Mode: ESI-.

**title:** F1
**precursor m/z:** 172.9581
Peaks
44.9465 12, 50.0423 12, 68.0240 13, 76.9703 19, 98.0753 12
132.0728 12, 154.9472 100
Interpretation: Composition C2H5O5S2-; not identified further. This scan alone may not settle the call. tR 3.4 min. Energy setting: 77.
Peak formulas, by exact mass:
m/z 76.9703 CHO2S- (loss of CH4O3S)
m/z 154.9472 C2H3O4S2- (loss of H2O)

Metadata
Organism: Escherichia coli
Instrument: Thermo Orbitrap Exploris 240
Run details: material: bacterial cell pellet; dose: 4x MIC; time: 2 h; strain: clinical isolate
Dataset: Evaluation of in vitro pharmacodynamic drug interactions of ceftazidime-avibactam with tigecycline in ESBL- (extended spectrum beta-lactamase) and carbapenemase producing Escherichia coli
